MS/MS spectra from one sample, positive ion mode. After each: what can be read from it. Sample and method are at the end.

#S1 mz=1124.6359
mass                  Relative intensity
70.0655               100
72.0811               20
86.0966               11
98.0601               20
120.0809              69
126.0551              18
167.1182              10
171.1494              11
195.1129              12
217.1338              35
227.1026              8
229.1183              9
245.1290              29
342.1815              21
By mass alone: 120.0809 C8H10N+, 98.0601 C5H8NO+, 70.0655 C4H8N+. Often a marker: 120.0809 (phenylalanine immonium), 70.0655 (proline immonium); isomers are possible. Elutes at 413 s.

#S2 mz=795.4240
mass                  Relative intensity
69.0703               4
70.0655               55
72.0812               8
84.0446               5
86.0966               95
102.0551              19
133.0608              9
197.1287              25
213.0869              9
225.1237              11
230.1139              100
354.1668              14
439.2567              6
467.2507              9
Fragments: 230.1139 C9H16N3O4+, 86.0966 C5H12N+. Ion C36H59N8O12+, likely [M+H]+ of C36H58N8O12; structure open. Elutes at 415 s.

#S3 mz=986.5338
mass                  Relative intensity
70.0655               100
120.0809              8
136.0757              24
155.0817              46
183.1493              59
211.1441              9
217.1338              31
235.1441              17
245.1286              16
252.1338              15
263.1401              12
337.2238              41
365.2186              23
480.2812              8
Assigned ions: 183.1493 C10H19N2O+, 70.0655 C4H8N+. [M+H]+ of C51H71N9O11; a weak lead is CCC(C)C(NC(=O)C1CCCN1C(=O)CNC(=O)C1CCCN1C(=O)C(Cc1ccccc1)NC(=O)C1CCCN1C(=O)C(Cc1ccc(O)cc1)NC(=O)C(N)C(C)C)C(=O)N1CCCC1C(=O)O or something close to it. Elutes at 416 s.
Possible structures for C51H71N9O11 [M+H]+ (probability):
CCC(C)C(NC(=O)C1CCCN1C(=O)CNC(=O)C1CCCN1C(=O)C(Cc1ccccc1)NC(=O)C1CCCN1C(=O)C(Cc1ccc(O)cc1)NC(=O)C(N)C(C)C)C(=O)N1CCCC1C(=O)O 0.35
something else 0.65

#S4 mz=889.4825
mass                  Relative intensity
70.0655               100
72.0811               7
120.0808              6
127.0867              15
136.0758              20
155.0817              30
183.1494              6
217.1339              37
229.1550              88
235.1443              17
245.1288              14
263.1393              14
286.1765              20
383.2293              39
Fragments: 229.1550 C11H21N2O3+, 217.1339 C13H17N2O+, 70.0655 C4H8N+. [M+H]+ of C46H64N8O10; a weak lead is CCC(C)C(NC(=O)C1CCCN1C(=O)CNC(=O)C1CCCN1C(=O)C(Cc1ccccc1)NC(=O)C1CCCN1C(=O)C(Cc1ccc(O)cc1)NC(=O)C(N)C(C)C)C(=O)O or something close to it. Elutes at 417 s.
Possible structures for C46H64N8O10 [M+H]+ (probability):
CCC(C)C(NC(=O)C1CCCN1C(=O)CNC(=O)C1CCCN1C(=O)C(Cc1ccccc1)NC(=O)C1CCCN1C(=O)C(Cc1ccc(O)cc1)NC(=O)C(N)C(C)C)C(=O)O 0.23
CCC(C)C(NC(=O)C1CCCN1C(=O)CNC(=O)C1CCCN1C(=O)C(Cc1ccccc1)NC(=O)C1CCCN1C(=O)C(NC(=O)C(N)Cc1ccc(O)cc1)C(C)C)C(=O)O (in silico) 0.03
something else 0.74

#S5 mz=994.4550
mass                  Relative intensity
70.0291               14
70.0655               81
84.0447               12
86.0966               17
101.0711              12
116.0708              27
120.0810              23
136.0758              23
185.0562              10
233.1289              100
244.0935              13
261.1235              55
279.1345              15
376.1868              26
By mass alone: 136.0758 C8H10NO+, 116.0708 C5H10NO2+, 70.0655 C4H8N+. Often a marker: 136.0758 (tyrosine immonium), 70.0655 (proline immonium); isomers are possible. Elutes at 419 s.

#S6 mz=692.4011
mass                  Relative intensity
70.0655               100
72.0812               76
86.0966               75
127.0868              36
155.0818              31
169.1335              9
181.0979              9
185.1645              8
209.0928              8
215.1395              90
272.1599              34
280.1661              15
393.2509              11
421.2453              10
Peaks explained: 215.1395 C10H19N2O3+, 70.0655 C4H8N+. Ion C33H54N7O9+, likely [M+H]+ of C33H53N7O9; structure open. Elutes at 420 s.
Possible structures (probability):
CC(C)CC(NC(=O)C(NC(=O)C1CCCN1C(=O)C1CCC(=O)N1)C(C)C)C(=O)NCC(=O)N1CCCC1C(=O)NC(C(=O)O)C(C)C as [M+H]+ (in silico) 0.11
CC(C)CC(NC(=O)C(NC(=O)C1CCCN1C(=O)C(N)CCC(=O)O)C(C)C)C(=O)NCC(=O)N1CCCC1C(=O)NC(C(=O)O)C(C)C as [M+H-H2O]+ 0.03
CCC(C)C(NC(=O)C(NC(=O)C1CCCN1C(=O)C1CCC(=O)N1)C(C)C)C(=O)NCC(=O)N1CCCC1C(=O)NC(C(=O)O)C(C)C as [M+H]+ (in silico) 0.03
something else 0.83

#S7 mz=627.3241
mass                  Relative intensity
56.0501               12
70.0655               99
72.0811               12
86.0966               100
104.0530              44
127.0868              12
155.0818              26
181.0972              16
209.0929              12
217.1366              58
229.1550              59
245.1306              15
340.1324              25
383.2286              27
By mass alone: 155.0818 C7H11N2O2+, 86.0966 C5H12N+, 70.0655 C4H8N+. Often a marker: 70.0655 (proline immonium); isomers are possible. Elutes at 420 s.

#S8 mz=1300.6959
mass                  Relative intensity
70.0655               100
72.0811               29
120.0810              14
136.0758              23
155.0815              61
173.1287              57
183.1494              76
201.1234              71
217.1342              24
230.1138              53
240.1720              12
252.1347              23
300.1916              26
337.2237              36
Main product ions: 201.1234 C9H17N2O3+, 183.1494 C10H19N2O+, 70.0655 C4H8N+. Best ion formula, uncertain: C64H94N13O16+. Elutes at 421 s.

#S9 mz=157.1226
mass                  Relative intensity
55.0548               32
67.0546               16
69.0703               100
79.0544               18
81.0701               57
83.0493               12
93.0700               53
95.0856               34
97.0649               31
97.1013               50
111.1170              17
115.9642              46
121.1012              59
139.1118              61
Losses from the precursor: H2O to 139.1118, 2 H2O to 121.1012, CH2O2 to 111.1170, C2H4O2 to 97.1013. Peaks explained: 139.1118 C9H15O+, 121.1012 C9H13+, 97.1013 C7H13+, 93.0700 C7H9+, 81.0701 C6H9+, 69.0703 C5H9+. [M+H]+ of C9H16O2; a weak lead is Delta-nonalactone, CCCCC1CCCC(=O)O1 or something close to it. Elutes at 424 s.
Possible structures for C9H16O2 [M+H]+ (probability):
Delta-nonalactone, CCCCC1CCCC(=O)O1 0.26
-Nonanolactone, CCCCCC1CCC(=O)O1 0.14
3-Methyl-4-octanolide, CCCCC1OC(=O)CC1C 0.05
4-Hydroxynonenal, CCCCCC(O)C=CC=O 0.03
something else 0.52

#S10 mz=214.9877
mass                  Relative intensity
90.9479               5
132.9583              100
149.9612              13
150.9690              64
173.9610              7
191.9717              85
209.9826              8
Likely inorganic or metal-containing ion. Elutes at 433 s.

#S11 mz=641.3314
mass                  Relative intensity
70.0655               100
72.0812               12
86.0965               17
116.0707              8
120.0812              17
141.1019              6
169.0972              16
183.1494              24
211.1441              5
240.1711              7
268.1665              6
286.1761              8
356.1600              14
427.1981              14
Main product ions: 183.1494 C10H19N2O+, 120.0812 C8H10N+, 86.0965 C5H12N+, 70.0655 C4H8N+. Best ion formula, uncertain: C32H45N6O8+. Elutes at 433 s.

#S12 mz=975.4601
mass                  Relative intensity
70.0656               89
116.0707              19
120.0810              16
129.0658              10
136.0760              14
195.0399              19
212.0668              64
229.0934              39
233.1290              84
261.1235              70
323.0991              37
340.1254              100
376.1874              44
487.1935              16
Fragment formulas: 261.1235 C14H17N2O3+, 233.1290 C13H17N2O2+, 212.0668 C8H10N3O4+, 70.0656 C4H8N+. Best ion formula, uncertain: C47H63N10O13+. Class: Polypeptides. Elutes at 434 s.

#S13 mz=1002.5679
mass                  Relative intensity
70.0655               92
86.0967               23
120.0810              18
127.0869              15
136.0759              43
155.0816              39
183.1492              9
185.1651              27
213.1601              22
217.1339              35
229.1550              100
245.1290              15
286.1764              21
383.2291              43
Fragment formulas: 229.1550 C11H21N2O3+, 70.0655 C4H8N+. Best ion formula, uncertain: C52H76N9O11+. Elutes at 436 s.

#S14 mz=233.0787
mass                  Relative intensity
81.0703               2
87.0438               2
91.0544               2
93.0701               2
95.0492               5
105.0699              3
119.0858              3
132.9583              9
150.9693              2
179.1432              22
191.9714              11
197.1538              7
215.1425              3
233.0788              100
The ion is C11H14NaO4+. This ion alone may not settle the call. Elutes at 437 s.

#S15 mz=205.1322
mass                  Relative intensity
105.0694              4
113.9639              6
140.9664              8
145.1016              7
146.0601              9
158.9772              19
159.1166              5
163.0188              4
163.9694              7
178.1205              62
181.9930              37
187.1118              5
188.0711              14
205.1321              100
Losses from the precursor: HCN to 178.1205. Assigned ions: 178.1205 C9H17NNaO+, 105.0694 C8H9+. Best ion formula, uncertain: C10H18N2NaO+. Elutes at 441 s.

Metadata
Source given for the study: 818|Bacteroides thetaiotaomicron
Instrument: Q Exactive
Study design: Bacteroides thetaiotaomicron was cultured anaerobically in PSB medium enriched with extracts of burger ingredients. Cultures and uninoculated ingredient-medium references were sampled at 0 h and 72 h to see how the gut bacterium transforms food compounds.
Sample metadata: treatment: Beef extract; extract: C18 SPE, methanol-water (1:1); method: C18 reverse phase, positive mode, Q Exactive; medium: PSB; time: 0 h
Title: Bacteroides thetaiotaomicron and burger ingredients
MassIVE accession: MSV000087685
